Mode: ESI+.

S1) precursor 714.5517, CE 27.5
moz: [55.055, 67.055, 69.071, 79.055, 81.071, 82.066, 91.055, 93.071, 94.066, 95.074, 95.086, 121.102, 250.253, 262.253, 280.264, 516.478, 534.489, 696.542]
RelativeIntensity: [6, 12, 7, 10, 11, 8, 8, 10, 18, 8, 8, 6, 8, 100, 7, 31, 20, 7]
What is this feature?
A weak lead: HexCer 34:2;O3, C40H75NO9, [M+H]+.
Peak assignments: 696.542 = C40H74NO8+ | 534.489 = C34H64NO3+ | 516.478 = C34H62NO2+ | 280.264 = C18H34NO+ | 262.253 = C18H32N+ | 250.253 = C17H32N+ | 121.102 = C9H13+ | 95.086 = C7H11+ | 94.066 = C6H8N+ | 93.071 = C7H9+ | 91.055 = C7H7+ | 82.066 = C5H8N+ | 81.071 = C6H9+ | 79.055 = C6H7+ | 69.071 = C5H9+ | 67.055 = C5H7+ | 55.055 = C4H7+

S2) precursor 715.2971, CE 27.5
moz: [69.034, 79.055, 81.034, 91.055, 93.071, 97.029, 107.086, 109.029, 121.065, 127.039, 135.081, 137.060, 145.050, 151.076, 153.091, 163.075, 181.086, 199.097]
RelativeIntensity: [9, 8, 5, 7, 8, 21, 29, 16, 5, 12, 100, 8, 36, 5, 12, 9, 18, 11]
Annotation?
Ion formula probably C37H47O14+.
Peak assignments: 199.097 = C10H15O4+ | 181.086 = C10H13O3+ | 163.075 = C10H11O2+ | 153.091 = C9H13O2+ | 151.076 = C9H11O2+ | 145.050 = C6H9O4+ | 137.060 = C8H9O2+ | 135.081 = C9H11O+ | 127.039 = C6H7O3+ | 121.065 = C8H9O+ | 109.029 = C6H5O2+ | 107.086 = C8H11+ | 97.029 = C5H5O2+ | 93.071 = C7H9+ | 91.055 = C7H7+ | 81.034 = C5H5O+ | 79.055 = C6H7+ | 69.034 = C4H5O+

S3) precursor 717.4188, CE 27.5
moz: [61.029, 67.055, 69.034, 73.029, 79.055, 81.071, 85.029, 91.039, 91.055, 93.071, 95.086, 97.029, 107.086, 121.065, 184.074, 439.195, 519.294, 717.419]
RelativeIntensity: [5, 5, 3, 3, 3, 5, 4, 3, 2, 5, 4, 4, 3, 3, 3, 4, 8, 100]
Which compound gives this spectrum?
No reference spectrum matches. No formula scored well. By mass alone: 121.065 C8H9O+, 107.086 C8H11+, 97.029 C5H5O2+, 95.086 C7H11+, 93.071 C7H9+, 91.055 C7H7+, 91.039 C3H7O3+, 81.071 C6H9+. Often a marker: 91.055 (benzyl or tropylium); isomers are possible.

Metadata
Study organism: Osmanthus fragrans
Instrument: Q Exactive
Dataset: Reference metabolome of Osmanthus fragrans, several tissues, redundant spectra removed
